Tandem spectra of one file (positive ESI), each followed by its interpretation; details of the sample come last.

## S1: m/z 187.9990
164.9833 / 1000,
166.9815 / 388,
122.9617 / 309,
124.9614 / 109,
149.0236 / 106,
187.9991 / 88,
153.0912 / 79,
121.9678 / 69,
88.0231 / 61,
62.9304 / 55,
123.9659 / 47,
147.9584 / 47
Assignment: Likely inorganic or metal-containing ion. Eluted at 4.9 min.

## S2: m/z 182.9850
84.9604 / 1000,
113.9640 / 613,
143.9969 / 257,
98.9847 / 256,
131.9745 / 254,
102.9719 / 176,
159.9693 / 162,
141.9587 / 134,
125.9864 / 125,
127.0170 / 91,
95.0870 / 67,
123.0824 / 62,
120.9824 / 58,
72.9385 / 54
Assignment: Likely inorganic or metal-containing ion. A better scan would help confirm this. Eluted at 4.9 min.

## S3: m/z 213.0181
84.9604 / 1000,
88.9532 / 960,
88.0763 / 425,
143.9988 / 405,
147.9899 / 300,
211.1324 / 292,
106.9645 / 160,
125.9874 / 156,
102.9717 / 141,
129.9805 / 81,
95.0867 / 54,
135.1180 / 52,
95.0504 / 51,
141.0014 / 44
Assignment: No annotation. Eluted at 4.9 min.

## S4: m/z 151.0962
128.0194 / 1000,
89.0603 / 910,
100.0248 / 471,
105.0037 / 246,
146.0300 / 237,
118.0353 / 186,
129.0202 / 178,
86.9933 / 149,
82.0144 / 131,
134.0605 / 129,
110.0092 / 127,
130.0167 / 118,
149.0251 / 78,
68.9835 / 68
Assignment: Ion formula C6H15O4+; adduct and structure open. Some main peaks are unassigned, so the spectrum may be mixed. Eluted at 4.9 min.

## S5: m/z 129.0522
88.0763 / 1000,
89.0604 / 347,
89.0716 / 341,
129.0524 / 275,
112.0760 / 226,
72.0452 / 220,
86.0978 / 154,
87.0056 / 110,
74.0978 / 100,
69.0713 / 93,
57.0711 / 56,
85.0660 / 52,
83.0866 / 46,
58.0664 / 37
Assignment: Mass differences fit C3H6 to 87.0056. Small ions: 89.0604 C4H9O2+, 72.0452 C3H6NO+, 57.0711 C4H9+. Commonly read as 89.0604 (polyethylene glycol unit), though other structures fit. Eluted at 4.9 min.

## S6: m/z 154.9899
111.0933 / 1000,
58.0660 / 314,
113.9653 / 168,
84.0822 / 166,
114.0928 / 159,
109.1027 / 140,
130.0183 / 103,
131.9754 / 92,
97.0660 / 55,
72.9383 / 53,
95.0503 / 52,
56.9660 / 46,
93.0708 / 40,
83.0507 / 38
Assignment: Not annotated. Eluted at 4.9 min.

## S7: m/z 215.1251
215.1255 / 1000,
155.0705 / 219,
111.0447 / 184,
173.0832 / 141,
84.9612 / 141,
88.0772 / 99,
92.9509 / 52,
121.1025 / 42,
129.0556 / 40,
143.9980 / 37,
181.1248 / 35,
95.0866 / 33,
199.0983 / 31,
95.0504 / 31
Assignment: Unassigned. Eluted at 4.9 min.

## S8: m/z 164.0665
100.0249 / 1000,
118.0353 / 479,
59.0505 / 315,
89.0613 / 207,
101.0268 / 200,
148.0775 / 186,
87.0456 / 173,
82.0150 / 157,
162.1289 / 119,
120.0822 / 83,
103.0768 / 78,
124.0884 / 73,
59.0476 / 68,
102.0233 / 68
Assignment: Reads as magnesium adduct ion (MgC6H10N3O+). A better scan would help confirm this. Eluted at 4.9 min.

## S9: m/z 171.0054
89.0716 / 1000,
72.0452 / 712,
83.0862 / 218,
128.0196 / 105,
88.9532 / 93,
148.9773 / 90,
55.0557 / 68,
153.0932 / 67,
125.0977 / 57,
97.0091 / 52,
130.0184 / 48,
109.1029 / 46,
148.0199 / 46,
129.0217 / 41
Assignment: No confident match or formula. Eluted at 4.9 min.

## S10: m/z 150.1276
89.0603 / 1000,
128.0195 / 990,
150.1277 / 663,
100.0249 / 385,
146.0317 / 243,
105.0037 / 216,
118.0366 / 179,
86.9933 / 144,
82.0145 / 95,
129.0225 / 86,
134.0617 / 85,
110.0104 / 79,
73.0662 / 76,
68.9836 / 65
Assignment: Unassigned. Eluted at 5.0 min.

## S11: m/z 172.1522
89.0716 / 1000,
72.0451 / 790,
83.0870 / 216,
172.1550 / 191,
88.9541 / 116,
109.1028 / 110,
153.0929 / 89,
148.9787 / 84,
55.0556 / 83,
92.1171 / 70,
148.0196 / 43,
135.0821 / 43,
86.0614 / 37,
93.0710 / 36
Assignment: Likely formula C9H18N2O ([M+H]+, ion C9H19N2O+). What was isolated is the M+1 isotope of that ion. Eluted at 5.0 min.

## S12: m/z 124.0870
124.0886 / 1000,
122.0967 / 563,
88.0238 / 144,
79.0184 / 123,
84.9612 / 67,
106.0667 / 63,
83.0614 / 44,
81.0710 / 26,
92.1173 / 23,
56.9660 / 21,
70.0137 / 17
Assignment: Tentative composition C6H10N3+. Eluted at 5.0 min.

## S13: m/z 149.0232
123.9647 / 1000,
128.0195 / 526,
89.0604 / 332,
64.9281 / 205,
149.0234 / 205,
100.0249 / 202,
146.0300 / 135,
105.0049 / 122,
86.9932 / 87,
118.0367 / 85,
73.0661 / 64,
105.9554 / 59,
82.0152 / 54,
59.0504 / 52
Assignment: No annotation. Eluted at 5.0 min.

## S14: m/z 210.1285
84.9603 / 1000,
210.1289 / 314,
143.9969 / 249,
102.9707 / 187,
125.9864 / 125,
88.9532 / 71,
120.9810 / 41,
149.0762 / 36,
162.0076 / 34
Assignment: Reads as calcium adduct ion (CaC11H22O+). Eluted at 5.0 min.

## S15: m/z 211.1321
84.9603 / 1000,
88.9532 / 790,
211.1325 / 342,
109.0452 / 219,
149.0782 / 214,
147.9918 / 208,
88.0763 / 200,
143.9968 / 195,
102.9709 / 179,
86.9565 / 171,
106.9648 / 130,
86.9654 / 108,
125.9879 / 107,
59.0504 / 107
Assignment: Tentative composition C12H19O3+. This spectrum alone may not be enough to confirm it. Some main peaks are unassigned, so the spectrum may be mixed. Eluted at 5.0 min.

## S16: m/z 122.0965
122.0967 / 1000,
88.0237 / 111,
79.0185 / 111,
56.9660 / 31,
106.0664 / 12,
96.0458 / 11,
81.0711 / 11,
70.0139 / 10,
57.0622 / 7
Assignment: Ion formula C8H12N+; adduct and structure open. A better scan would help confirm this. Eluted at 5.0 min.

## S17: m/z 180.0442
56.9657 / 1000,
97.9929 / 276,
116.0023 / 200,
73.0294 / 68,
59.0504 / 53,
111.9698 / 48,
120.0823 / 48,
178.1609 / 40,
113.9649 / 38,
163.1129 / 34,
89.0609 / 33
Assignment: Reads as calcium adduct ion (CaC6H10N3O+). Eluted at 5.0 min.

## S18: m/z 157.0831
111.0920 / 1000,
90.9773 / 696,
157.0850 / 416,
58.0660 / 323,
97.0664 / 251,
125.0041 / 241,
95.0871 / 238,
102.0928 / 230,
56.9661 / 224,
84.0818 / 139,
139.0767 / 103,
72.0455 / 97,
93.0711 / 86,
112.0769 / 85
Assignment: Small ions: 111.0920 C6H11N2+. Eluted at 5.0 min.

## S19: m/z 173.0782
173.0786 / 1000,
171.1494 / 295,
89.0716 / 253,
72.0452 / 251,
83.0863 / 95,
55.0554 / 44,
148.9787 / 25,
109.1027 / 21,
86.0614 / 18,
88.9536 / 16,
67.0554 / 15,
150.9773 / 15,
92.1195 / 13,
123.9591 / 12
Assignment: Ion formula C6H14NaO4+; adduct and structure open. This ion alone may not settle the call. Eluted at 5.0 min.

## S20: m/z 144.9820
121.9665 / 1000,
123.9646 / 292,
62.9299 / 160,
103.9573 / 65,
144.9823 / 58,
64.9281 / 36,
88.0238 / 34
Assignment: Likely inorganic or metal-containing ion. Eluted at 5.0 min.

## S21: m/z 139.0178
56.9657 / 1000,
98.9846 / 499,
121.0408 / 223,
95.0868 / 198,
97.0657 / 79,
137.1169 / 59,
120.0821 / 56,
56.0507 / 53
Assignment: Reads as calcium adduct ion (CaC4H7N2O+). A better scan would help confirm this. Eluted at 5.0 min.

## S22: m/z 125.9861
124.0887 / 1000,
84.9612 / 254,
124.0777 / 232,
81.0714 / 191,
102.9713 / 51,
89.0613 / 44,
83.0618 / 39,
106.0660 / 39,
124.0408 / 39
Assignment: Not annotated. Eluted at 5.0 min.

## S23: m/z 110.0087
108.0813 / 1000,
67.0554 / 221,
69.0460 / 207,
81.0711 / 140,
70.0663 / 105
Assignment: Unassigned. Eluted at 5.1 min.

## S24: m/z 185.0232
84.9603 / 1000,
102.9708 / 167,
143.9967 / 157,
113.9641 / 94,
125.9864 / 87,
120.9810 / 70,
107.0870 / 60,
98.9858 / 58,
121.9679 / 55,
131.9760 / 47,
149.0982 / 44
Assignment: Reads as calcium adduct ion (CaC6H8N3Na+). Eluted at 5.1 min.

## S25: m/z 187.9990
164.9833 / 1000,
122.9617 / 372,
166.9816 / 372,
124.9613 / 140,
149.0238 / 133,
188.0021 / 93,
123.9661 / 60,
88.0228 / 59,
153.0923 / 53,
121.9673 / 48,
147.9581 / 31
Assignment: Likely inorganic or metal-containing ion. Eluted at 5.1 min.

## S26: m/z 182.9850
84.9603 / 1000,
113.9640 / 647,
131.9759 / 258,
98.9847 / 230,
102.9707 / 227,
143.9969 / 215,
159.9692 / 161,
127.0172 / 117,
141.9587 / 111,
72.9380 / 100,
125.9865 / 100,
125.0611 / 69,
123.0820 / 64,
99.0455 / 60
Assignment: Likely inorganic or metal-containing ion. A better scan would help confirm this. Eluted at 5.1 min.

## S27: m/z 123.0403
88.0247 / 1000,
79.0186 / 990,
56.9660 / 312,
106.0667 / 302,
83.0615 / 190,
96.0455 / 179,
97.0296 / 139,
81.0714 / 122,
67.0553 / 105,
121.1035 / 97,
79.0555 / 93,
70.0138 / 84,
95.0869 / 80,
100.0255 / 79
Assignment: Unknown. Eluted at 5.1 min.

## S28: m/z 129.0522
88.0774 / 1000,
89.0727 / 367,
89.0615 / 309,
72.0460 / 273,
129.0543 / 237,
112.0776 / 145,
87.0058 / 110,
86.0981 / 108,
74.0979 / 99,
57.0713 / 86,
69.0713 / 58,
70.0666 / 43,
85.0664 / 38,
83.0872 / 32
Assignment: Mass differences fit C3H6 to 87.0058. Small ions: 89.0615 C4H9O2+, 57.0713 C4H9+. Commonly read as 89.0615 (polyethylene glycol unit), though other structures fit. Eluted at 5.1 min.

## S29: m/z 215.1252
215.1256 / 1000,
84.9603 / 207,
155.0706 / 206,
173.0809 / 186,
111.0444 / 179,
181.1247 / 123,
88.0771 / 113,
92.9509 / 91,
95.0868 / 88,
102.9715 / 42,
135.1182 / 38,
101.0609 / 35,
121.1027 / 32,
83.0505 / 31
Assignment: Unassigned. Eluted at 5.1 min.

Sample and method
Species named by the depositors: Law enforcement seizures, Powder
Study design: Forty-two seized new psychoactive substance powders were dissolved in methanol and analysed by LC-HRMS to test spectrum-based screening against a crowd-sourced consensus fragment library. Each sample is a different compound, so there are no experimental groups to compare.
Extract: methanol
Material: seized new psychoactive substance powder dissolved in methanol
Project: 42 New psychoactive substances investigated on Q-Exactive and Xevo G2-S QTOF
